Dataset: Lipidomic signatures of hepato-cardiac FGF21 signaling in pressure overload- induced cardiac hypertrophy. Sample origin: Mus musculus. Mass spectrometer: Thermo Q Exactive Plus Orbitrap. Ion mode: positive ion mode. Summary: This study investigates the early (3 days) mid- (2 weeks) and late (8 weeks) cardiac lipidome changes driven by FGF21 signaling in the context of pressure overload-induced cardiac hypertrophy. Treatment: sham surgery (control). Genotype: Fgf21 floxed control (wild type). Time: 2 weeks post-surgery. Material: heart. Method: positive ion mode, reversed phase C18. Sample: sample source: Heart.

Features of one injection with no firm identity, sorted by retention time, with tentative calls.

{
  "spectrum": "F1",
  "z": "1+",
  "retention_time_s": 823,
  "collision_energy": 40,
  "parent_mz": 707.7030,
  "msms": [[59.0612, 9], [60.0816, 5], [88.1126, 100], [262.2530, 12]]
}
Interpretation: Formula candidates: C45H91N2O3+ (75% of fragment height). The first would be C45H90N2O3 as [M+H]+. If C45H91N2O3+: main product ions: 262.2530 C18H32N+, 88.1126 C5H14N+, 60.0816 C3H10N+, 59.0612 C2H7N2+. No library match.

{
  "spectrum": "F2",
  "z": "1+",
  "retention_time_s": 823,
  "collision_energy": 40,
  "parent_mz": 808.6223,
  "msms": [[57.0708, 14, "C4H9+"], [67.0550, 27, "C5H7+"], [69.0707, 13, "C5H9+"], [79.0549, 20, "C6H7+"], [81.0705, 23, "C6H9+"], [86.0970, 11, "C5H12N+"], [91.0546, 16, "C7H7+"], [93.0703, 18, "C7H9+"], [95.0859, 18, "C7H11+"], [124.9999, 11, "C2H6O4P+"], [184.0732, 43, "C5H15NO4P+"], [392.2922, 29, "C20H43NO4P+"], [417.3349, 100], [667.6034, 15, "C45H79O3+"]]
}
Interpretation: Composition C47H87NO7P+; not identified further. Class: Glycerophospholipids. A better scan would help confirm this.

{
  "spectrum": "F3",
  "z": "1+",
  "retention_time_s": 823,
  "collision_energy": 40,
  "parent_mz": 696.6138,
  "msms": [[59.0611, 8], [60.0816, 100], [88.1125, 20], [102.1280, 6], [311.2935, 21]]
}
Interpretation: Fragments with one fitting formula: 102.1280 C6H16N+, 88.1125 C5H14N+, 60.0816 C3H10N+, 59.0611 C2H7N2+. No formula scored well. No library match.

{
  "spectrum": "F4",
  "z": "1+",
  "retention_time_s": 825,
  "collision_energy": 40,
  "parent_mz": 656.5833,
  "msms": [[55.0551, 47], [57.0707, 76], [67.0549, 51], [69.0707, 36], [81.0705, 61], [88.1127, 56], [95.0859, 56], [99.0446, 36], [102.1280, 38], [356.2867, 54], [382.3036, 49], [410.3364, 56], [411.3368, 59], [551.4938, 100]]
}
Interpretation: Formula candidates: C39H78NO6+ (80% of fragment height). If C39H78NO6+: main product ions: 99.0446 C5H7O2+, 95.0859 C7H11+, 81.0705 C6H9+, 69.0707 C5H9+, 67.0549 C5H7+, 57.0707 C4H9+, 55.0551 C4H7+. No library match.

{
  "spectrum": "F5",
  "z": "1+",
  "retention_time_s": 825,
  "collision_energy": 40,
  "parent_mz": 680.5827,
  "msms": [[55.0551, 11, "C4H7+"], [57.0707, 12, "C4H9+"], [67.0550, 19, "C5H7+"], [69.0706, 14, "C5H9+"], [71.0862, 18, "C5H11+"], [81.0705, 29, "C6H9+"], [83.0861, 9, "C6H11+"], [88.1126, 100], [95.0860, 16, "C7H11+"], [327.0775, 10], [383.3149, 14, "C23H43O4+"], [409.3301, 53, "C25H45O4+"], [435.3449, 15], [547.4705, 32, "C35H63O4+"]]
}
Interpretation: Composition C41H78NO6+; not identified further. Class: Glycerolipids. A better scan would help confirm this. The spectrum may be mixed.

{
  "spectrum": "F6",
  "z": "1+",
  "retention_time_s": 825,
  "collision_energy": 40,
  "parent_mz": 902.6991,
  "msms": [[86.0969, 29, "C5H12N+"], [98.9846, 4, "H4O4P+"], [124.9998, 21, "C2H6O4P+"], [184.0730, 100, "C5H15NO4P+"], [902.7023, 4, "C54H97NO7P+ precursor"]]
}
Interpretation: C54H97NO7P+; most likely C54H96NO7P as [M+H]+. No structure assigned.

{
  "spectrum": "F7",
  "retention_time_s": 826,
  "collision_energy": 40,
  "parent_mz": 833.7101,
  "msms": [[60.0816, 6, "C3H10N+"], [86.0969, 28, "C5H12N+"], [124.9998, 20, "C2H6O4P+"], [184.0730, 100, "C5H15NO4P+"]]
}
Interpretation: C47H98N2O7P+; most likely C47H97N2O7P as [M+H]+. No structure assigned.

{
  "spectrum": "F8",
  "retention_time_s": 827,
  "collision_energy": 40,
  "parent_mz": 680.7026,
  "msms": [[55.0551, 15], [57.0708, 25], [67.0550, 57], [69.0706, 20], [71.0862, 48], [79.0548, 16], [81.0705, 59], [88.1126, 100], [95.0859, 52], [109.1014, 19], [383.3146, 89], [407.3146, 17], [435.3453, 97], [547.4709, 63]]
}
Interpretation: Fragments with one fitting formula: 109.1014 C8H13+, 95.0859 C7H11+, 88.1126 C5H14N+, 81.0705 C6H9+, 79.0548 C6H7+, 71.0862 C5H11+, 69.0706 C5H9+, 67.0550 C5H7+, 57.0708 C4H9+, 55.0551 C4H7+. No formula scored well. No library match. The spectrum may be mixed.

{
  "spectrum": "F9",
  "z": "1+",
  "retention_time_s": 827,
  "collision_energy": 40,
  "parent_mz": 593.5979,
  "msms": [[309.3256, 29, "C20H41N2+"], [310.3096, 100, "C20H40NO+"], [327.3361, 26, "C20H43N2O+"], [593.5976, 10, "C38H77N2O2+ precursor"]]
}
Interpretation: Likely CCCCCCCCCCCCCCCCCC(=O)NCCNC(=O)CCCCCCCCCCCCCCCCC or a close isomer (C38H76N2O2, [M+H]+). Class: Fatty Acyls.
Structure candidates for C38H76N2O2 [M+H]+, most likely first: 75% CCCCCCCCCCCCCCCCCC(=O)NCCNC(=O)CCCCCCCCCCCCCCCCC | 25% none of these

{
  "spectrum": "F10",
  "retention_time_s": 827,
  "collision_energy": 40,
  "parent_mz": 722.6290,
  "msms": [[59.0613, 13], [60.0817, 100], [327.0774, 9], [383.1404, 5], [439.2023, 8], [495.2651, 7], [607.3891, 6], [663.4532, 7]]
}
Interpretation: Fragments with one fitting formula: 60.0817 C3H10N+, 59.0613 C2H7N2+. No formula scored well. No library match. The spectrum may be mixed.

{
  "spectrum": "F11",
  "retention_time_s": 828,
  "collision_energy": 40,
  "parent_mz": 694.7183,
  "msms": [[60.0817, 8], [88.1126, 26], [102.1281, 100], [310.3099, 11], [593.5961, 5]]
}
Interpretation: Fragments with one fitting formula: 102.1281 C6H16N+, 88.1126 C5H14N+, 60.0817 C3H10N+. Formula candidates: C49H92N+ (65% of fragment height); C44H92N3O2+ (89% of fragment height). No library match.

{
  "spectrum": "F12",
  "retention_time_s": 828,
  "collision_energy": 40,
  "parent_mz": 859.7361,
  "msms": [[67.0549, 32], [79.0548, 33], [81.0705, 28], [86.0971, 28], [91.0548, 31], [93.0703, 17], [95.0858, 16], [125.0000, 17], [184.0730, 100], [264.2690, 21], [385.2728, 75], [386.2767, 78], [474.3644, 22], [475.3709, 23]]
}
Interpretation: Fragments with one fitting formula: 95.0858 C7H11+, 93.0703 C7H9+, 91.0548 C7H7+, 86.0971 C5H12N+, 81.0705 C6H9+, 79.0548 C6H7+, 67.0549 C5H7+. Often a marker: 91.0548 (benzyl or tropylium); isomers are possible. No formula scored well. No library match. The spectrum may be mixed.

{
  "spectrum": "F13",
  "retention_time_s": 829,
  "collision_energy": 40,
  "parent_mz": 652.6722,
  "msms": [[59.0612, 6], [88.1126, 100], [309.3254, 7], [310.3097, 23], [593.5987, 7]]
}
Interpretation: Fragments with one fitting formula: 88.1126 C5H14N+, 59.0612 C2H7N2+. Formula candidates: C46H86N+ (54% of fragment height). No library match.

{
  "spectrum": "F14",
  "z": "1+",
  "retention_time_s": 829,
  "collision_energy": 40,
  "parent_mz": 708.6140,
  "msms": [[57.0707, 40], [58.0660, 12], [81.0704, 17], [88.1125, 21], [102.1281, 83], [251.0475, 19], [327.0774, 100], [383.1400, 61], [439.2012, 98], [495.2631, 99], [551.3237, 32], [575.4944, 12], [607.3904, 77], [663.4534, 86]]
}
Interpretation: Fragments with one fitting formula: 102.1281 C6H16N+, 88.1125 C5H14N+, 81.0704 C6H9+, 58.0660 C3H8N+, 57.0707 C4H9+. No formula scored well. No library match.

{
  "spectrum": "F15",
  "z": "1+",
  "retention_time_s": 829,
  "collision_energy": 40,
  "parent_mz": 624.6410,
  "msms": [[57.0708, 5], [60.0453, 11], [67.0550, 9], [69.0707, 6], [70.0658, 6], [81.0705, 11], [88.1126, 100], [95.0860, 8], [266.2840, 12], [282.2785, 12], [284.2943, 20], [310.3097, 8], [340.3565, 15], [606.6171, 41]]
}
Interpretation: Fragments with one fitting formula: 95.0860 C7H11+, 88.1126 C5H14N+, 81.0705 C6H9+, 70.0658 C4H8N+, 69.0707 C5H9+, 67.0550 C5H7+, 60.0453 C2H6NO+, 57.0708 C4H9+. No formula scored well. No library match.
